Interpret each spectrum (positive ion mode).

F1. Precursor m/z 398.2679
(114.0910 : 5) <C6H12NO+>
(131.1175 : 5)
(154.0772 : 4)
(155.0806 : 5)
(198.0909 : 5) <C13H12NO+>
(254.1531 : 48) <C17H20NO+ (loss of C8H16O2)>
(275.9839 : 3)
(286.1425 : 3)
(297.2073 : 11) <C20H27NO+•>
(310.2152 : 100) <C21H28NO+ (loss of C4H8O2)>
(341.1983 : 4)
(342.2055 : 21) <C21H28NO3+ (loss of C4H8)>
(370.0259 : 20)
(398.2678 : 63) <C25H36NO3+ precursor>
ID: Likely formula C25H35NO3 ([M+H]+, ion C25H36NO3+). Eluted at 6.4 min.

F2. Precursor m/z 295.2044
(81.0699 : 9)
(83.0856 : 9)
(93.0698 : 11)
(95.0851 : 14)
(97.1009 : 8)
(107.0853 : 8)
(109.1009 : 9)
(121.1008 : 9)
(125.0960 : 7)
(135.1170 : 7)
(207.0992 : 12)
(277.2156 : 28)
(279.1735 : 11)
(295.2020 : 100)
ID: Low-mass fragments fit 135.1170 C10H15+, 125.0960 C8H13O+, 121.1008 C9H13+, 109.1009 C8H13+, 107.0853 C8H11+, 97.1009 C7H13+, 95.0851 C7H11+, 93.0698 C7H9+, 83.0856 C6H11+, 81.0699 C6H9+. Formula: undetermined. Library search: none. Eluted at 6.5 min.

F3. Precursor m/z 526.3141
(83.0854 : 18) <C6H11+>
(87.0439 : 9) <C4H7O2+>
(113.0594 : 100) <C6H9O2+>
(114.0629 : 5)
(127.0750 : 56) <C7H11O2+>
(135.0803 : 6) <C9H11O+>
(169.1227 : 10) <C10H17O2+>
(175.1111 : 6) <C12H15O+>
(193.1222 : 5) <C12H17O2+>
(223.1686 : 6) <C14H23O2+>
(261.1485 : 5) <C16H21O3+>
(492.4034 : 11)
(508.4185 : 11)
(526.3101 : 12) <C31H44NO6+ precursor>
ID: Ion formula probably C31H44NO6+. Eluted at 6.5 min.

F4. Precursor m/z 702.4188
(97.1009 : 4) <C7H13+>
(113.0593 : 100) <C6H9O2+>
(125.0957 : 3)
(133.0644 : 2)
(135.0800 : 6) <C9H11O+>
(161.0957 : 29) <C11H13O+>
(169.1218 : 5) <C10H17O2+>
(205.1217 : 18) <C13H17O2+>
(223.1323 : 4)
(249.1476 : 2)
(291.1579 : 7) <C17H23O4+>
(335.1843 : 2)
ID: Ion formula probably C39H60NO10+. Eluted at 6.5 min.

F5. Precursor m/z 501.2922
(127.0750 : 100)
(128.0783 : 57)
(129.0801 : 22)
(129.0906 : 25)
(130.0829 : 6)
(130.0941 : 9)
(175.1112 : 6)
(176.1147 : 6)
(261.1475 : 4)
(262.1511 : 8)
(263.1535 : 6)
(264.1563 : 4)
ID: Low-mass fragments fit 129.0906 C7H13O2+, 127.0750 C7H11O2+. Formula: undetermined. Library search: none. Eluted at 6.5 min.

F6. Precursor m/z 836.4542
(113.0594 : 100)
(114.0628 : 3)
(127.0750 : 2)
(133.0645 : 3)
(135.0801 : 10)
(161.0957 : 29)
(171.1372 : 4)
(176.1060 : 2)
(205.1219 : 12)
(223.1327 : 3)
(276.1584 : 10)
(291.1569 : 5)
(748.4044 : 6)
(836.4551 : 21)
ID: Low-mass fragments fit 135.0801 C9H11O+, 113.0594 C6H9O2+. Formula: undetermined. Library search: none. Eluted at 6.5 min.

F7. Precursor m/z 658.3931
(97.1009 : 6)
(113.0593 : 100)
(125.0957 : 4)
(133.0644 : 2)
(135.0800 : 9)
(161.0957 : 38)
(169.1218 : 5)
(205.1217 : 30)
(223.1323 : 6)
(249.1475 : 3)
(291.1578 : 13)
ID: Formula candidates: C37H56NO9+ (100% of fragment height). The first would be C37H52O9 as [M+NH4]+. Under C37H56NO9+: main product ions: 291.1578 C17H23O4+, 223.1323 C13H19O3+, 205.1217 C13H17O2+, 169.1218 C10H17O2+, 161.0957 C11H13O+, 135.0800 C9H11O+, 113.0593 C6H9O2+, 97.1009 C7H13+. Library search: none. Eluted at 6.5 min.

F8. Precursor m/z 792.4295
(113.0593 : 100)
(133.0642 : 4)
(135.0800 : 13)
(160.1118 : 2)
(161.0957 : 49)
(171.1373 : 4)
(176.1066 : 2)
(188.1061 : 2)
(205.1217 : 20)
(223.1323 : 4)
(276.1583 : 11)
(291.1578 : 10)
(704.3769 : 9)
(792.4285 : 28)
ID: Low-mass fragments fit 135.0800 C9H11O+, 113.0593 C6H9O2+. Formula: undetermined. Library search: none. Eluted at 6.6 min.

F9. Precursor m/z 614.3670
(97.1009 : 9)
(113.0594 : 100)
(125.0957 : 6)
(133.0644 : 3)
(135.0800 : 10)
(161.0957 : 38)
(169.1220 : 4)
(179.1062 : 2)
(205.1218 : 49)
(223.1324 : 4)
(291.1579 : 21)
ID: Formula candidates: C35H52NO8+ (100% of fragment height). Under C35H52NO8+: peaks explained: 291.1579 C17H23O4+, 223.1324 C13H19O3+, 205.1218 C13H17O2+, 169.1220 C10H17O2+, 161.0957 C11H13O+, 135.0800 C9H11O+, 125.0957 C8H13O+, 113.0594 C6H9O2+, 97.1009 C7H13+. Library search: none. Eluted at 6.6 min.

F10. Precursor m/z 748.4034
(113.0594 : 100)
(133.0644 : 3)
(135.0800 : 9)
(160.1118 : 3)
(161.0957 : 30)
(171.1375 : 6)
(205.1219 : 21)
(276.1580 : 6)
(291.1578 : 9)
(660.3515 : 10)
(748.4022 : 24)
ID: Low-mass fragments fit 171.1375 C10H19O2+, 135.0800 C9H11O+, 113.0594 C6H9O2+. Formula candidates: C43H58NO10+ (98% of fragment height). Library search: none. Eluted at 6.6 min.

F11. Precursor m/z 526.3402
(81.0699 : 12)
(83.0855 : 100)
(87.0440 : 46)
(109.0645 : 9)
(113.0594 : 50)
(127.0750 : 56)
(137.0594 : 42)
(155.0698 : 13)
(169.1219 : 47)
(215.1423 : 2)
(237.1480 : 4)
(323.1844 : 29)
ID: Low-mass fragments fit 169.1219 C10H17O2+, 155.0698 C8H11O3+, 127.0750 C7H11O2+, 113.0594 C6H9O2+, 109.0645 C7H9O+, 87.0440 C4H7O2+, 83.0855 C6H11+, 81.0699 C6H9+. Formula: undetermined. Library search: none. Eluted at 6.6 min.

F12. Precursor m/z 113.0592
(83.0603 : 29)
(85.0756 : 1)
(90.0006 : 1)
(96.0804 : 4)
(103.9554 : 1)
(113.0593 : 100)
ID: Likely formula C6H8O2 ([M+H]+, ion C6H9O2+). Eluted at 6.6 min.

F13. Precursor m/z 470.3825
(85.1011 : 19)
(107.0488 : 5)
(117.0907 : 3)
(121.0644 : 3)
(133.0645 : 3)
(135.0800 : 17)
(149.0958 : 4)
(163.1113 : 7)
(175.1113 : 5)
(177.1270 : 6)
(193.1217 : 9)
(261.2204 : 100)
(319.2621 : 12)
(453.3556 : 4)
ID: Ion formula probably C27H52NO5+. This scan alone may not settle the call. Some main peaks are unassigned, so the spectrum may be mixed. Eluted at 6.8 min.

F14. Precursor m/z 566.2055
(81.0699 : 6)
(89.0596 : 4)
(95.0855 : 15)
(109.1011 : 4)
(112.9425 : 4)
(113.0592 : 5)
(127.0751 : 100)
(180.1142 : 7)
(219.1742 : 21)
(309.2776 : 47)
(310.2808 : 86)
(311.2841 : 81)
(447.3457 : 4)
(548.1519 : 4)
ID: Low-mass fragments fit 127.0751 C7H11O2+, 95.0855 C7H11+, 81.0699 C6H9+. Formula: undetermined. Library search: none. Eluted at 6.8 min.

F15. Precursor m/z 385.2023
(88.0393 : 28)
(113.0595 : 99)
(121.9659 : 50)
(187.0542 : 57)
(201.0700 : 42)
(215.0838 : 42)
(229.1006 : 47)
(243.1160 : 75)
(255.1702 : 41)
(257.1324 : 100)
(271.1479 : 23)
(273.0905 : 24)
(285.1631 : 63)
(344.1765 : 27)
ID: Low-mass fragments fit 113.0595 C6H9O2+, 88.0393 C3H6NO2+. Formula: undetermined. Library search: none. Eluted at 6.9 min.

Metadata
Sample origin: Homo sapiens
Mass spectrometer: Q Exactive
Study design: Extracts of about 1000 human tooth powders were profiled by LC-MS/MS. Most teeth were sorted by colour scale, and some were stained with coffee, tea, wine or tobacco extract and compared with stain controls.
Extract: methanol-water (1:1)
Clinical group: no disease reported
Method: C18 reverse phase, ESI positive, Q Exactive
Material: tooth powder
Dataset: phase2 1000 teeth
